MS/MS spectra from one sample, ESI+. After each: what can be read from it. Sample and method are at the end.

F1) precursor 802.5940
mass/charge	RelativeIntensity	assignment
184.0721	50	C5H15NO4P+
352.3547	16	C23H46NO+
498.4866	3
622.4725	8
675.5407	15
681.3661	2
681.5491	26
733.5821	9
784.5801	100	C44H83NO8P+ (H2O lost)
802.5901	78	precursor
Result: A weak lead: PC 36:2;O, C44H84NO9P, [M+H]+. tR 5.3 min.

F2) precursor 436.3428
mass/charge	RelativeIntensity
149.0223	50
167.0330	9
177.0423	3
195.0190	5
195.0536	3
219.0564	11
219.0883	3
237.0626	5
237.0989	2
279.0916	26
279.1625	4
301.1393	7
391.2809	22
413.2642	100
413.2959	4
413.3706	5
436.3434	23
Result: The ion is C26H46NO4+. This scan alone may not settle the call. Some main peaks are unassigned, so the spectrum may be mixed. tR 5.6 min.

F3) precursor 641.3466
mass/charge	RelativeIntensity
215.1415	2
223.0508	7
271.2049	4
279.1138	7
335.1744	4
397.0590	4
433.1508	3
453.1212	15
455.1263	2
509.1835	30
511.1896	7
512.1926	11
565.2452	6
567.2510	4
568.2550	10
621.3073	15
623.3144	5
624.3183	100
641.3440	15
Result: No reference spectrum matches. Candidate ion formulas, none certain: C41H45N4O3+, score 0.23. Losses from the precursor: NH3 to 624.3183. tR 4.8 min.

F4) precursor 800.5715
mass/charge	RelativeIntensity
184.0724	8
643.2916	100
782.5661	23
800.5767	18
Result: Tentative composition C44H81NO9P+. What was isolated is the M+2 isotope of that ion. tR 4.8 min.

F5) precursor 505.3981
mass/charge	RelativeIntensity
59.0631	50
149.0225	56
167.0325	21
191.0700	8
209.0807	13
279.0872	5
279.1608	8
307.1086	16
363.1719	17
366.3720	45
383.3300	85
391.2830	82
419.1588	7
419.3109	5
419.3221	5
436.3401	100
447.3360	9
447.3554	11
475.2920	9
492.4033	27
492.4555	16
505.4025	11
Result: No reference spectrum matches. Candidate ion formulas, none certain: C30H53N2O4+, score 0.59. The first would be C30H52N2O4 as [M+H]+. Under C30H53N2O4+: fragment formulas: 447.3554 C27H47N2O3+, 436.3401 C26H46NO4+, 391.2830 C24H39O4+, 383.3300 C27H43O+, 366.3720 C24H48NO+, 209.0807 C11H13O4+, 191.0700 C11H11O3+, 167.0325 C8H7O4+, 149.0225 C8H5O3+. tR 5.4 min.

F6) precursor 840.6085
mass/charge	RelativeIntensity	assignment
184.0730	46	C5H15NO4P+
782.5664	89	C44H81NO8P+ (C3H6O lost)
806.5667	100	C46H81NO8P+ (CH6O lost)
840.6178	18	precursor
Result: A weak lead: PS O-41:4, C47H86NO9P, [M+H]+. tR 6.1 min.

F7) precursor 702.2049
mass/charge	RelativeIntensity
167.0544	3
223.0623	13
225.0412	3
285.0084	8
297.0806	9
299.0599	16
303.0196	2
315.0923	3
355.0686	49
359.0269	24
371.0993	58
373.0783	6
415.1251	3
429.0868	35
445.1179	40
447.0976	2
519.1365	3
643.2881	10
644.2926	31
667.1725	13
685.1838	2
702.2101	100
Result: Reads as siloxane background ion. tR 4.8 min.

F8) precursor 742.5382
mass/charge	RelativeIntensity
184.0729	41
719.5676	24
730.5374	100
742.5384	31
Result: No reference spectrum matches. Candidate ion formulas, none certain: C41H77NO8P+, score 0.25. tR 5.7 min.

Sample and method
Sample origin: Homo sapiens
Study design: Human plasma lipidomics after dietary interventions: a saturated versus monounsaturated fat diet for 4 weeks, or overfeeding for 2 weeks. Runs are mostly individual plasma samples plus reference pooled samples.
Material: plasma
Title: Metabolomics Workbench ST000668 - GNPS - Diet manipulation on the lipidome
Keywords: Metabolomics Workbench, ST000668, MS analysis
MassIVE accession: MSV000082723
